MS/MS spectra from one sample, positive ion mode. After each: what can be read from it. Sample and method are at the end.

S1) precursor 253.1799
125.0960 = 999 C8H13O+,
111.0804 = 797 C7H11O+,
235.1327 = 770,
207.1378 = 678 C13H19O2+,
217.1225 = 446,
85.0649 = 390 C5H9O+,
189.1272 = 339 C13H17O+,
210.0913 = 332,
97.0648 = 325 C6H9O+,
193.1221 = 297 C12H17O2+,
93.0699 = 292 C7H9+,
107.0855 = 290 C8H11+,
235.1693 = 289 C15H23O2+,
177.1273 = 288 C12H17O+
Call: Likely formula C15H24O3 ([M+H]+, ion C15H25O3+). RT 364 s.

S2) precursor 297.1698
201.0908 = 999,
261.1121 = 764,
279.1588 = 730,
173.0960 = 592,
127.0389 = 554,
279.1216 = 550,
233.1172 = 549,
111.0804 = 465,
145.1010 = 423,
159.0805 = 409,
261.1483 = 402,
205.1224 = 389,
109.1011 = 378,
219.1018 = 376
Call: Losses from the precursor: H2O to 279.1588, 2 H2O to 261.1483. Fragments with one fitting formula: 145.1010 C11H13+, 127.0389 C6H7O3+, 111.0804 C7H11O+, 109.1011 C8H13+. RT 367 s.

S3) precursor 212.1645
212.1644 = 999 C12H22NO2+ precursor,
149.1325 = 983 C11H17+,
152.1164 = 980,
81.0700 = 806 C6H9+,
93.0699 = 794 C7H9+,
159.1168 = 747 C12H15+,
166.1589 = 641 C11H20N+,
152.0699 = 529,
135.1167 = 515 C10H15+,
107.0855 = 456 C8H11+,
177.1273 = 455 C12H17O+,
184.1338 = 427 C10H18NO2+,
97.0648 = 416 C6H9O+,
95.0854 = 408 C7H11+
Call: Likely formula C12H21NO2 ([M+H]+, ion C12H22NO2+). RT 400 s.

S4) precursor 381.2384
381.2383 = 999 C20H33N2O5+ precursor,
135.0803 = 116 C9H11O+,
363.1800 = 101,
107.0855 = 95 C8H11+,
109.0648 = 93 C7H9O+,
123.0805 = 89 C8H11O+,
133.1009 = 83 C10H13+,
95.0856 = 79 C7H11+,
99.0441 = 79 C5H7O2+,
346.1714 = 77,
119.0855 = 76 C9H11+,
105.0698 = 73 C8H9+,
145.1011 = 73 C11H13+,
116.0706 = 72 C5H10NO2+
Call: Tentative composition C20H33N2O5+. A better scan would help confirm this. RT 408 s.

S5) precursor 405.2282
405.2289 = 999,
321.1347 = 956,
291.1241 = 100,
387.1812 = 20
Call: Candidate ion formulas, none certain: C24H29N4O2+ 0.52. Top candidate: [M+H]+ of C24H28N4O2. If C24H29N4O2+: fragments: 321.1347 C18H17N4O2+, 291.1241 C17H15N4O+. RT 425 s.

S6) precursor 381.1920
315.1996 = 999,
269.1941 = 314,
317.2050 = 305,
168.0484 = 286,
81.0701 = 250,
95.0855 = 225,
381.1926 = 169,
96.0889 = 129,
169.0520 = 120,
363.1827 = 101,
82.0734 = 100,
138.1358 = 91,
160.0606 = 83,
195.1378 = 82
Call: Tentative composition C20H29O7+. Another ion of the same compound would help confirm this. Much of the strong signal is not assigned to this ion. RT 427 s.

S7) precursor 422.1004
286.0263 = 999 C15H9ClNO3+,
304.0370 = 461 C15H11ClNO4+,
376.0581 = 330 C18H15ClNO6+,
387.1801 = 323,
405.1918 = 318,
422.1009 = 210 C20H21ClNO7+ precursor,
318.0524 = 183 C16H13ClNO4+,
341.1747 = 174,
369.1694 = 171,
258.0313 = 169 C14H9ClNO2+,
359.1852 = 168,
348.0630 = 117 C17H15ClNO5+,
332.0679 = 104 C17H15ClNO4+,
387.2189 = 93
Call: Likely O-Des[2-aminoethyl]-O-carboxymethyl dehydroamlodipine, CCOC(=O)c1c(COCC(=O)O)nc(C)c(C(=O)OC)c1-c1ccccc1Cl or a close isomer (C20H20ClNO7, [M+H]+). RT 438 s.
Ranked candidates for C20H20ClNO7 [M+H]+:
O-Des[2-aminoethyl]-O-carboxymethyl dehydroamlodipine, CCOC(=O)c1c(COCC(=O)O)nc(C)c(C(=O)OC)c1-c1ccccc1Cl, p=0.30
CCOC(=O)c1c(COCC(=O)OC)nc(C)c(C(=O)O)c1-c1ccccc1Cl (in silico), p=0.03
none of these, p=0.67

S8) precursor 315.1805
253.1432 = 999 C14H21O4+,
221.1172 = 902 C13H17O3+,
283.1805 = 899,
300.0627 = 657,
175.1117 = 455,
203.1065 = 453 C13H15O2+,
193.1222 = 394 C12H17O2+,
285.1687 = 392 C15H25O5+,
179.1067 = 261 C11H15O2+,
137.0596 = 224 C8H9O2+,
254.1782 = 207,
81.0701 = 192 C6H9+,
297.0767 = 184,
161.0957 = 180 C11H13O+
Call: Tentative composition C16H27O6+. RT 441 s.
Ranked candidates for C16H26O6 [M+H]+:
Perilloside A, C=C(C)C1CC=C(COC2OC(CO)C(O)C(O)C2O)CC1, p=0.20
C=C(COC1OC(CO)C(O)C(O)C1O)C1CC=C(C)CC1, p=0.04
COCOC(CC=CC(=O)OC)C1COC2(CCCCC2)O1, p=0.03
none of these, p=0.73

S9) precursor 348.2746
149.1324 = 999 C11H17+,
119.0161 = 888,
239.1641 = 580,
167.1429 = 548 C11H19O+,
195.1378 = 537,
284.1861 = 528,
173.1173 = 479 C9H17O3+,
81.0700 = 465 C6H9+,
267.1586 = 435,
109.1011 = 389 C8H13+,
93.0699 = 358 C7H9+,
107.0854 = 307 C8H11+,
277.2160 = 269 C18H29O2+,
95.0855 = 267 C7H11+
Call: Tentative composition C18H38NO5+. RT 453 s.

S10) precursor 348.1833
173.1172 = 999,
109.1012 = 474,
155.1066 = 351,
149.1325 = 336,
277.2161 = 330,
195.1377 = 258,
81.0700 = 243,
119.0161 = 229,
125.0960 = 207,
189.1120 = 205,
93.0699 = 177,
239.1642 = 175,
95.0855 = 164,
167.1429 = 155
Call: Candidate ion formulas, none certain: C16H30NO5S+ 0.57. If C16H30NO5S+: fragment formulas: 239.1642 C14H23O3+, 195.1377 C12H19O2+, 189.1120 C9H17O4+, 173.1172 C9H17O3+, 167.1429 C11H19O+, 155.1066 C9H15O2+, 149.1325 C11H17+, 125.0960 C8H13O+, 119.0161 C4H7O2S+, 109.1012 C8H13+, 95.0855 C7H11+, 93.0699 C7H9+, 81.0700 C6H9+. RT 455 s.

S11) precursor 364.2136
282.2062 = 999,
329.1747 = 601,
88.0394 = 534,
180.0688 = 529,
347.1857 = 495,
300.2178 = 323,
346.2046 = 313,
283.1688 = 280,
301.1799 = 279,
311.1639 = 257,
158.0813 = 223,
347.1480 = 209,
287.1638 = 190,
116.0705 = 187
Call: Losses from the precursor: NH3 to 347.1857. Fragments with one fitting formula: 158.0813 C7H12NO3+, 116.0705 C5H10NO2+, 88.0394 C3H6NO2+. RT 467 s.

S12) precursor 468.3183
86.0965 = 999 C5H12N+,
185.1286 = 913 C9H17N2O2+,
355.2335 = 562 C17H31N4O4+,
433.1751 = 545,
157.1337 = 519 C8H17N2O+,
256.1653 = 484 C12H22N3O3+,
109.0648 = 476 C7H9O+,
133.1011 = 444 C10H13+,
107.0854 = 410 C8H11+,
109.1010 = 394 C8H13+,
121.1008 = 355,
99.0442 = 350 C5H7O2+,
171.1147 = 349,
93.0698 = 329 C7H9+
Call: Tentative composition C23H42N5O5+. RT 476 s.

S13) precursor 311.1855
116.0706 = 999,
117.0744 = 360,
81.0700 = 292 C6H9+,
95.0855 = 290 C7H11+,
261.1486 = 257 C16H21O3+,
93.0699 = 253 C7H9+,
215.1429 = 232 C15H19O+,
107.0855 = 226 C8H11+,
109.1012 = 206 C8H13+,
121.1011 = 184,
279.1593 = 179 C16H23O4+,
233.1535 = 176 C15H21O2+,
133.1011 = 169 C10H13+,
243.1381 = 165 C16H19O2+
Call: The ion is C17H27O5+. Another ion of the same compound would help confirm this. RT 494 s.

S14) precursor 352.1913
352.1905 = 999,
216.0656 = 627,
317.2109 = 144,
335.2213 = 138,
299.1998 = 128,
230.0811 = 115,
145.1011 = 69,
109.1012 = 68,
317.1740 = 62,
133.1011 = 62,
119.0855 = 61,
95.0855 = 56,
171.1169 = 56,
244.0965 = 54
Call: Candidate ion formulas, none certain: C22H26NO3+ 0.28. Fragments with one fitting formula: 171.1169 C13H15+, 145.1011 C11H13+, 133.1011 C10H13+, 119.0855 C9H11+, 109.1012 C8H13+, 95.0855 C7H11+. RT 547 s.

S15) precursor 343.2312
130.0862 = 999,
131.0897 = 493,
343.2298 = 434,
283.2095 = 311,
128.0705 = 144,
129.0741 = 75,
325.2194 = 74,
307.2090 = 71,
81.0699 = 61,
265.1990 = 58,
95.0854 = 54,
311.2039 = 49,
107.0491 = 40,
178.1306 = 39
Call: Losses from the precursor: C2H4O2 to 283.2095. Fragments with one fitting formula: 130.0862 C6H12NO2+, 128.0705 C6H10NO2+, 95.0854 C7H11+, 81.0699 C6H9+. RT 582 s.

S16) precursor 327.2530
263.2370 = 999 C18H31O+,
116.0705 = 457,
109.1011 = 361 C8H13+,
81.0700 = 268 C6H9+,
95.0854 = 265 C7H11+,
121.1010 = 240,
107.0854 = 215 C8H11+,
135.1167 = 212 C10H15+,
123.1166 = 207 C9H15+,
83.0856 = 199 C6H11+,
291.2313 = 184 C19H31O2+,
179.1428 = 183 C12H19O+,
309.2268 = 172,
117.0743 = 158
Call: Tentative composition C19H35O4+. Another ion of the same compound would help confirm this. RT 582 s.

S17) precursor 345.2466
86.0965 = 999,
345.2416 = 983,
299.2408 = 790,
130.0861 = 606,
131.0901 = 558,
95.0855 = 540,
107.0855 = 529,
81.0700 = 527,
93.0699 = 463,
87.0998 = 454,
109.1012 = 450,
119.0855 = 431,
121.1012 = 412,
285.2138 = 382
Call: Likely formula C18H33NO5 ([M+H]+, ion C18H34NO5+). What was isolated is the M+1 isotope of that ion. RT 583 s.

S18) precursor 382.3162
109.1012 = 999 C8H13+,
173.1536 = 902 C10H21O2+,
347.2222 = 664,
115.1117 = 604 C7H15O+,
95.0855 = 562 C7H11+,
112.0505 = 552,
119.0855 = 486 C9H11+,
315.1960 = 467,
107.0855 = 433 C8H11+,
81.0699 = 433 C6H9+,
117.0910 = 429 C6H13O2+,
85.0648 = 378 C5H9O+,
121.1011 = 376,
135.0803 = 370 C9H11O+
Call: Likely formula C19H40O6 ([M+NH4]+, ion C19H44NO6+). Class: Organooxygen compounds. A better scan would help confirm this. RT 584 s.
Ranked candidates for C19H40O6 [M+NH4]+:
5,8,11,14-tetramethyl-4,7,10,13,16-pentaoxaicosan-2-ol, CCCCOCC(C)OCC(C)OCC(C)OCC(C)OCC(C)O, p=0.06
CCCCOC(C)COC(C)COC(C)COC(C)COC(C)CO, p=0.04
none of these, p=0.90

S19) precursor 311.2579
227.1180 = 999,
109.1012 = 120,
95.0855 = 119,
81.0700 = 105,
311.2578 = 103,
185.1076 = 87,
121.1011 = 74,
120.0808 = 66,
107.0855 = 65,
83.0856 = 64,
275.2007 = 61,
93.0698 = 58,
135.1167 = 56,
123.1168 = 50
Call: Tentative composition C19H35O3+. The call may need more than this one scan. Much of the strong signal is not assigned to this ion. RT 585 s.

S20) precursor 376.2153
104.0528 = 999 C4H10NS+,
316.1941 = 522 C16H30NO3S+,
164.0739 = 362 C6H14NO2S+,
328.2116 = 211 C17H30NO5+,
147.0473 = 201 C6H11O2S+,
95.0855 = 200 C7H11+,
81.0700 = 188 C6H9+,
149.1325 = 184 C11H17+,
268.1908 = 155 C15H26NO3+,
109.1012 = 151 C8H13+,
107.0855 = 134 C8H11+,
93.0699 = 129 C7H9+,
194.1537 = 118 C12H20NO+,
359.2220 = 108
Call: Likely formula C18H33NO5S ([M+H]+, ion C18H34NO5S+). RT 603 s.

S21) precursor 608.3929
467.3743 = 999 C28H51O5+,
184.0733 = 802 C5H15NO4P+,
81.0700 = 450 C6H9+,
95.0854 = 432 C7H11+,
121.1010 = 383,
93.0699 = 361 C7H9+,
107.0854 = 309 C8H11+,
144.0654 = 301 C6H10NO3+,
95.0492 = 261 C6H7O+,
109.0649 = 249 C7H9O+,
236.1491 = 231 C10H22NO5+,
145.1014 = 227 C11H13+,
133.1012 = 221 C10H13+,
109.1013 = 220 C8H13+
Call: The ion is C30H59NO9P+. A better scan would help confirm this. RT 620 s.

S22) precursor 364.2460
364.2473 = 999 C19H35NNaO4+ precursor,
95.0855 = 147 C7H11+,
107.0491 = 143 C7H7O+,
315.1950 = 142,
81.0700 = 139 C6H9+,
119.0854 = 136 C9H11+,
107.0855 = 134 C8H11+,
121.1012 = 134,
109.1012 = 130 C8H13+,
95.0491 = 127 C6H7O+,
93.0698 = 124 C7H9+,
235.0963 = 121,
165.1275 = 106 C11H17O+,
133.1009 = 99 C10H13+
Call: Tentative composition C19H35NNaO4+. Another ion of the same compound would help confirm this. RT 634 s.

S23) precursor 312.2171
83.0856 = 999 C6H11+,
135.0803 = 823 C9H11O+,
95.0491 = 600 C6H7O+,
163.0753 = 351 C10H11O2+,
195.1016 = 303 C11H15O3+,
165.1272 = 226 C11H17O+,
254.1901 = 207,
107.0856 = 188 C8H11+,
109.0648 = 180 C7H9O+,
252.1461 = 163,
147.1169 = 146 C11H15+,
277.2158 = 140,
93.0699 = 138 C7H9+,
105.0699 = 133 C8H9+
Call: Likely formula C17H26O4 ([M+NH4]+, ion C17H30NO4+). RT 634 s.

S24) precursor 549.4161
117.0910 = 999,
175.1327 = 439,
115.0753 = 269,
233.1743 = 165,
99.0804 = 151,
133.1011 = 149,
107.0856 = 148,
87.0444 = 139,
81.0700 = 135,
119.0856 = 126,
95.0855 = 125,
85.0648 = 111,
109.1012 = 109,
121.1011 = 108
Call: Candidate ion formulas, none certain: C33H57O6+ 0.64. If C33H57O6+: fragments: 233.1743 C12H25O4+, 175.1327 C9H19O3+, 133.1011 C10H13+, 119.0856 C9H11+, 117.0910 C6H13O2+, 115.0753 C6H11O2+, 109.1012 C8H13+, 107.0856 C8H11+, 99.0804 C6H11O+, 95.0855 C7H11+, 87.0444 C4H7O2+, 85.0648 C5H9O+, 81.0700 C6H9+. RT 661 s.

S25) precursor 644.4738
644.4733 = 999 C35H66NO9+ precursor,
236.1493 = 596 C10H22NO5+,
474.3793 = 366 C26H52NO6+,
456.3680 = 173 C26H50NO5+,
406.2455 = 122,
388.2327 = 114 C19H34NO7+,
144.1021 = 106 C7H14NO2+,
626.4650 = 83,
612.4488 = 77,
95.0855 = 66 C7H11+,
121.1014 = 48,
107.0855 = 47 C8H11+,
133.1011 = 47 C10H13+,
81.0700 = 46 C6H9+
Call: Tentative composition C35H66NO9+. RT 687 s.

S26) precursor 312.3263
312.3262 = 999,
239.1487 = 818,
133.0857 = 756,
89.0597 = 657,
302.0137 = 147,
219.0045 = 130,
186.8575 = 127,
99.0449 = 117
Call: Fragments with one fitting formula: 89.0597 C4H9O2+. Commonly read as 89.0597 (polyethylene glycol unit), though other structures fit. RT 694 s.

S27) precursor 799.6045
276.2321 = 999 C18H30NO+,
176.0917 = 719 C7H14NO4+,
144.0655 = 599 C6H10NO3+,
84.0445 = 516 C4H6NO+,
116.0706 = 317 C5H10NO2+,
763.5843 = 316 C44H79N2O8+,
434.2900 = 282 C25H40NO5+,
781.5930 = 279 C44H81N2O9+,
374.2694 = 263 C23H36NO3+,
248.2375 = 258 C17H30N+,
314.2478 = 250 C21H32NO+,
452.3011 = 240 C25H42NO6+,
266.2475 = 224 C17H32NO+,
95.0854 = 221 C7H11+
Call: Tentative composition C44H83N2O10+. RT 698 s.

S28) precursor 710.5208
260.2373 = 999 C18H30N+,
252.2320 = 719 C16H30NO+,
81.0700 = 450 C6H9+,
530.4572 = 443 C34H60NO3+,
95.0856 = 441 C7H11+,
512.4453 = 435 C34H58NO2+,
243.2111 = 407 C18H27+,
494.4367 = 397,
109.1012 = 368 C8H13+,
348.2906 = 277 C22H38NO2+,
366.3003 = 242 C22H40NO3+,
123.1168 = 221 C9H15+,
159.1166 = 190 C12H15+,
121.1012 = 179
Call: A weak lead: HexCer 34:4;O3, C40H71NO9, [M+H]+. RT 721 s.

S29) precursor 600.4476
600.4481 = 999 C33H62NO8+ precursor,
236.1494 = 453 C10H22NO5+,
474.3795 = 180 C26H52NO6+,
362.2172 = 151 C17H32NO7+,
144.1017 = 98 C7H14NO2+,
456.3684 = 90 C26H50NO5+,
81.0699 = 44 C6H9+,
344.2072 = 41 C17H30NO6+,
326.1951 = 33 C17H28NO5+,
162.1125 = 32 C7H16NO3+,
95.0856 = 22 C7H11+,
582.5379 = 22,
109.1011 = 19 C8H13+,
89.0600 = 18
Call: Tentative composition C33H62NO8+. RT 739 s.

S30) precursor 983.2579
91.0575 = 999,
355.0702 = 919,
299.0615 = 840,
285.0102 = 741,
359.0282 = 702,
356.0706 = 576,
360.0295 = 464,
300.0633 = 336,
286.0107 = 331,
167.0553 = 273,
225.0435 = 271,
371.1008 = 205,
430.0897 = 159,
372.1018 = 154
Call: Reads as siloxane background ion. RT 750 s.

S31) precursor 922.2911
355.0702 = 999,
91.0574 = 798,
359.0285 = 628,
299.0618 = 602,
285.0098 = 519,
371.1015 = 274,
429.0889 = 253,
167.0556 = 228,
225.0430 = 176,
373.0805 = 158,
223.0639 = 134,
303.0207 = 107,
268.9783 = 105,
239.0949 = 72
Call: Reads as siloxane background ion. RT 768 s.

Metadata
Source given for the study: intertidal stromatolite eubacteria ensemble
Instrument: Q Exactive
Study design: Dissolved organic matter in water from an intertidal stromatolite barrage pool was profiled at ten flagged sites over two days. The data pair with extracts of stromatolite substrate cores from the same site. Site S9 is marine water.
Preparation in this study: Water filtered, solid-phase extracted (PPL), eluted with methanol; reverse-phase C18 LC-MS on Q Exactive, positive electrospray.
Sample: material: pool water (dissolved organic matter); setting: stromatolite barrage pool; method: C18 reverse phase, positive ESI, Q Exactive; site: S2
Study: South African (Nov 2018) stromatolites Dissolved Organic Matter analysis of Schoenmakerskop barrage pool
